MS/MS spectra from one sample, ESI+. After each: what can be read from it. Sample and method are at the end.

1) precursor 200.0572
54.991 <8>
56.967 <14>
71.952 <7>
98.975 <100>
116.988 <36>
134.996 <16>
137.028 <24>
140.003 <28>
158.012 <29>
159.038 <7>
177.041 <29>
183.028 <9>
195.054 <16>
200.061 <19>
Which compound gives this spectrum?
Reads as calcium adduct ion (CaC5H15NO3Na+). Retention time: 11.6 min.

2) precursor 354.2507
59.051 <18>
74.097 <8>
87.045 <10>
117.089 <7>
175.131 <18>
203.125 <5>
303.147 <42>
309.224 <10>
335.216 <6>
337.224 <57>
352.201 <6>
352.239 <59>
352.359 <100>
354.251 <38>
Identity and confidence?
Tentative composition C16H36NO7+. This spectrum alone may not be enough to confirm it. Some main peaks are unassigned, so the spectrum may be mixed. Retention time: 11.6 min.

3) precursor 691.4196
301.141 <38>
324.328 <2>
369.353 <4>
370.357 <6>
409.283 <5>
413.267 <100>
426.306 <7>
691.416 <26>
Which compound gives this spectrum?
Tentative composition C40H60NaO8+. Retention time: 11.6 min.
Fragment ions: 691.416: C40H60NaO8+ precursor | 369.353: C27H45+

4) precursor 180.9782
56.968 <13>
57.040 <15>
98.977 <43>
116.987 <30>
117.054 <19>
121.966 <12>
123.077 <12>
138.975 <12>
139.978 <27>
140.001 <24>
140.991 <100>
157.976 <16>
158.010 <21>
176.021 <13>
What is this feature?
No annotation. Retention time: 11.7 min.

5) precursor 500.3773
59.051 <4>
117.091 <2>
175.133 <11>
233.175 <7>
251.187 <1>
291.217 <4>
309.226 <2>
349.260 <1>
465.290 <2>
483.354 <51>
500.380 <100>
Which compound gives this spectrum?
Tentatively PPG (8), CC(O)COC(C)COC(C)COC(C)COC(C)COC(C)COC(C)COC(C)CO or a related isomer (C24H50O9, [M+NH4]+). Class: Organooxygen compounds. Retention time: 12.5 min.
Fragment ions: 500.380: C24H54NO9+ precursor | 483.354: C24H51O9+ loss of NH3 | 233.175: C12H25O4+ | 175.133: C9H19O3+
Ranked candidates for C24H50O9 [M+NH4]+: PPG (8), CC(O)COC(C)COC(C)COC(C)COC(C)COC(C)COC(C)COC(C)CO 10% | CC(O)COC(C)COC(C)COC(C)COCC(C)OCC(C)OCC(C)OCC(C)O 7% | OCCCOCCCOCCCOCCCOCCCOCCCOCCCOCCCO 6% | other 77%

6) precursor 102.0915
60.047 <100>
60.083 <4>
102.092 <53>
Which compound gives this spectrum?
Tentative composition C5H12NO+. Some main peaks are unassigned, so the spectrum may be mixed. Retention time: 12.6 min.

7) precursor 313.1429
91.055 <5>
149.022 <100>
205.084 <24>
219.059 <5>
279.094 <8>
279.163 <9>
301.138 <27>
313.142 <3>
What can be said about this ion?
Formula candidates: C17H22NaO4+, score 0.09. Small ions: 91.055 C7H7+. Retention time: 12.6 min.

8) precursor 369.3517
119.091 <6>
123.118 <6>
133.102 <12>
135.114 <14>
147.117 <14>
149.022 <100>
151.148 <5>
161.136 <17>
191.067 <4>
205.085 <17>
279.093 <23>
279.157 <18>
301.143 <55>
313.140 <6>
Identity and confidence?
Small ions: 151.148 C11H19+, 147.117 C11H15+. Retention time: 12.7 min.

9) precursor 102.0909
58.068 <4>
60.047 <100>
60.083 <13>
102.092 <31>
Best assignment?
Tentative composition C5H12NO+. Some main peaks are unassigned, so the spectrum may be mixed. Retention time: 16.7 min.

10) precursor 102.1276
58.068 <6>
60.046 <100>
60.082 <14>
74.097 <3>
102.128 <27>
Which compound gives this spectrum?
C6H16N+; most likely C6H15N as [M+H]+. No structure assigned. Some main peaks are unassigned, so the spectrum may be mixed. Retention time: 17.0 min.

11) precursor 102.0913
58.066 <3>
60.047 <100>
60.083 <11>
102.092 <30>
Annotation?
Tentative composition C5H12NO+. Some main peaks are unassigned, so the spectrum may be mixed. Retention time: 17.2 min.

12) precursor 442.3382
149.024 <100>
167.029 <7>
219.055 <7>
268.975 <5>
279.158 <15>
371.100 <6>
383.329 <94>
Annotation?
Tentative composition C21H48NO8+. A better scan would help confirm this. Some main peaks are unassigned, so the spectrum may be mixed. Retention time: 17.5 min.

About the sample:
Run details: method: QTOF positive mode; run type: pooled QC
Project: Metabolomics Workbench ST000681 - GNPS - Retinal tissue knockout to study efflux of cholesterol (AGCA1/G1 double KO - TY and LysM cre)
